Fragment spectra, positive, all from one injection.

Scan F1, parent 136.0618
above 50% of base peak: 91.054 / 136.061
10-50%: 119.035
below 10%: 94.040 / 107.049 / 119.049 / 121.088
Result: Composition C5H6N5+; not identified further. Retention time: 119 s.

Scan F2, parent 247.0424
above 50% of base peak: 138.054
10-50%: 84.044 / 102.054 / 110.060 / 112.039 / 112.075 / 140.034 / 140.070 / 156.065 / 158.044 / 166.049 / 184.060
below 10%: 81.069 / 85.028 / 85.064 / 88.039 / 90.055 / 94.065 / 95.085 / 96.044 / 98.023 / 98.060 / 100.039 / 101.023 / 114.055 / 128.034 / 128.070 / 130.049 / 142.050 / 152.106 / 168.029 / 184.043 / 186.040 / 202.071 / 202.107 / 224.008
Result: By mass alone: 142.050 C6H8NO3+, 140.034 C6H6NO3+, 112.039 C5H6NO2+, 101.023 C4H5O3+, 100.039 C4H6NO2+, 96.044 C5H6NO+, 85.064 C5H9O+, 85.028 C4H5O2+, 84.044 C4H6NO+. Commonly read as 84.044 (glutamate or glutamine fragment), though other structures fit. Retention time: 121 s.

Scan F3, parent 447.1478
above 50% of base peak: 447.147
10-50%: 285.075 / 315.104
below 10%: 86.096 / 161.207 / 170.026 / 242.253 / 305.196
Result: Composition C17H28NaO12+; not identified further. Another ion of the same compound would help confirm this. Retention time: 128 s.

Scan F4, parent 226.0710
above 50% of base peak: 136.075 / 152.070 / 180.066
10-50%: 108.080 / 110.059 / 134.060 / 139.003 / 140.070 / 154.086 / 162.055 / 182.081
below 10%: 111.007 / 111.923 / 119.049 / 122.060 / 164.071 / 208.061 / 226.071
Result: C10H12NO5+; most likely C10H11NO5 as [M+H]+. No structure assigned. Retention time: 130 s.
Annotated peaks: 108.080 C7H10N+ loss of C3H2O5 | 110.059 C6H8NO+ loss of C4H4O4 | 111.007 C5H3O3+ loss of C5H9NO2 | 122.060 C7H8NO+ loss of C3H4O4 | 134.060 C8H8NO+ loss of C2H4O4 | 136.075 C8H10NO+ loss of C2H2O4 | 140.070 C7H10NO2+ loss of C3H2O3 | 152.070 C8H10NO2+ loss of C2H2O3 | 154.086 C8H12NO2+ loss of C2O3 | 162.055 C9H8NO2+ loss of CH2O2 + H2O | 180.066 C9H10NO3+ loss of CH2O2 | 182.081 C9H12NO3+ loss of CO2 | 226.071 precursor

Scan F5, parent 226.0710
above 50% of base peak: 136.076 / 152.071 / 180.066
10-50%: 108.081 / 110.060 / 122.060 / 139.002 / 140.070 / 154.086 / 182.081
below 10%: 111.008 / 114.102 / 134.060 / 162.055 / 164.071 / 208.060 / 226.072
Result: C10H12NO5+; most likely C10H11NO5 as [M+H]+. No structure assigned. Retention time: 134 s.
Annotated peaks: 108.081 C7H10N+ loss of C3H2O5 | 110.060 C6H8NO+ loss of C4H4O4 | 111.008 C5H3O3+ loss of C5H9NO2 | 122.060 C7H8NO+ loss of C3H4O4 | 134.060 C8H8NO+ loss of C2H4O4 | 136.076 C8H10NO+ loss of C2H2O4 | 140.070 C7H10NO2+ loss of C3H2O3 | 152.071 C8H10NO2+ loss of C2H2O3 | 154.086 C8H12NO2+ loss of C2O3 | 162.055 C9H8NO2+ loss of CH2O2 + H2O | 164.071 C9H10NO2+ loss of CH2O3 | 180.066 C9H10NO3+ loss of CH2O2 | 182.081 C9H12NO3+ loss of CO2 | 226.072 precursor

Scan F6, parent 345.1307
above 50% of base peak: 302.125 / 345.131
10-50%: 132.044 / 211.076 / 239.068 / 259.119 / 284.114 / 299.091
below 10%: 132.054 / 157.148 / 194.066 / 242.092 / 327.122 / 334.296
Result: Reads as calcium adduct ion (CaC11H26N2O6Na+). Retention time: 136 s.

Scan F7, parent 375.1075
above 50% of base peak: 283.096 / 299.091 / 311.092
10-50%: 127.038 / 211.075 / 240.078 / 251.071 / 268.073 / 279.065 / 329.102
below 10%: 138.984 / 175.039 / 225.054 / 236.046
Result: C19H19O8+; most likely C19H18O8 as [M+H]+. No structure assigned. Retention time: 137 s.
Candidates for C19H18O8 [M+H]+, with the chance of each: COc1cc(C2Oc3c(OC)cc(C(=O)C(=O)O)cc3C2CO)ccc1O (in silico), p=16% | other, p=84%
Annotated peaks: 127.038 C6H7O3+ | 211.075 C14H11O2+ loss of C5H8O6 | 225.054 C14H9O3+ loss of C5H10O5 | 240.078 C15H12O3+• | 268.073 C16H12O4+• | 279.065 C17H11O4+ loss of C2H8O4 | 283.096 C17H15O4+ loss of C2H4O4 | 299.091 C17H15O5+ loss of C2H4O3 | 329.102 C18H17O6+ loss of CH2O2

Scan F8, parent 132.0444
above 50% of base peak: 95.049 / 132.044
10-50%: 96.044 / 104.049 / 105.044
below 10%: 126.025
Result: C8H6NO+; most likely C8H5NO as [M+H]+. No structure assigned. Retention time: 137 s.

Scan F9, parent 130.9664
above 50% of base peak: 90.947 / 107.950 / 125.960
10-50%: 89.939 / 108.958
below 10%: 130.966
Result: Likely inorganic or metal-containing ion. Retention time: 148 s.

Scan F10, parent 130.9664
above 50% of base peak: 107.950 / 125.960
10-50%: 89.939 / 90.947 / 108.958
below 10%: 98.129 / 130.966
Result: Likely inorganic or metal-containing ion. Retention time: 151 s.

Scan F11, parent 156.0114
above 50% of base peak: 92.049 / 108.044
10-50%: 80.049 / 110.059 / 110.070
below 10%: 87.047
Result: Likely Sulfanilic acid, Nc1ccc(S(=O)(=O)O)cc1 (C6H7NO3S, [M+H-H2O]+). Retention time: 153 s.
Candidates for C6H7NO3S [M+H-H2O]+, with the chance of each: Sulfanilic acid, Nc1ccc(S(=O)(=O)O)cc1, p=84% | other, p=16%
Annotated peaks: 80.049 C5H6N+ loss of CO2S | 92.049 C6H6N+ (*c1ccc(N)cc1) | 108.044 C6H6NO+ loss of OS

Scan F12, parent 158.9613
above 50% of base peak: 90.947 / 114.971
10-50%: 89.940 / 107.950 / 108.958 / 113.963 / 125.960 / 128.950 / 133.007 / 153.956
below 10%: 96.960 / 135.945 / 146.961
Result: Likely inorganic or metal-containing ion. Retention time: 155 s.

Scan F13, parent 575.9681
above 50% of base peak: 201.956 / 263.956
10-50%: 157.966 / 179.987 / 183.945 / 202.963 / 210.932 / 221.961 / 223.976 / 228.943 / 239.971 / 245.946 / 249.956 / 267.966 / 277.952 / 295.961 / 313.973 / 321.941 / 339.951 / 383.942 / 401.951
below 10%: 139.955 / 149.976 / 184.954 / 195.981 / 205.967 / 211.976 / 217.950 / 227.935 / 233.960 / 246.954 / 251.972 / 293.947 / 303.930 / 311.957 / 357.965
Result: Likely inorganic or metal-containing ion. Retention time: 165 s.

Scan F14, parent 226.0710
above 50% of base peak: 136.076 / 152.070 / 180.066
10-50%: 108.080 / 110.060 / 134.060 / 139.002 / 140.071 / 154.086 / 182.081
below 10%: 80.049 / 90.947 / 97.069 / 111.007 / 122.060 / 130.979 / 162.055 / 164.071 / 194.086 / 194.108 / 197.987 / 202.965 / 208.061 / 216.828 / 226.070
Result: C10H12NO5+; most likely C10H11NO5 as [M+H]+. No structure assigned. Retention time: 165 s.
Annotated peaks: 108.080 C7H10N+ loss of C3H2O5 | 110.060 C6H8NO+ loss of C4H4O4 | 111.007 C5H3O3+ loss of C5H9NO2 | 122.060 C7H8NO+ loss of C3H4O4 | 134.060 C8H8NO+ loss of C2H4O4 | 136.076 C8H10NO+ loss of C2H2O4 | 140.071 C7H10NO2+ loss of C3H2O3 | 152.070 C8H10NO2+ loss of C2H2O3 | 154.086 C8H12NO2+ loss of C2O3 | 162.055 C9H8NO2+ loss of CH2O2 + H2O | 180.066 C9H10NO3+ loss of CH2O2 | 182.081 C9H12NO3+ loss of CO2 | 226.070 precursor

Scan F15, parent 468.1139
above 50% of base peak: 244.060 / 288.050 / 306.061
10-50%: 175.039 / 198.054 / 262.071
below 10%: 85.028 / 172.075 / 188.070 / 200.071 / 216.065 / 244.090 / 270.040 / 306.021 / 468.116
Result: Ion formula probably C20H22NO12+. Retention time: 165 s.
Annotated peaks: 175.039 C10H7O3+ | 188.070 C11H10NO2+ | 198.054 C12H8NO2+ | 200.071 C12H10NO2+ | 216.065 C12H10NO3+ | 244.060 C13H10NO4+ | 262.071 C13H12NO5+ | 270.040 C14H8NO5+ loss of C6H14O7 | 288.050 C14H10NO6+ loss of C6H12O6 | 306.061 C14H12NO7+ loss of C6H10O5 | 468.116 precursor

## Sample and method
Sample origin: Sorghum bicolor
Acquired on: Orbitrap Fusion
Method: HSS T3 reversed-phase LC, positive ESI, Orbitrap Fusion
Material: root
Strain: accession PI29
Study: Sorghum Root Metabolomics
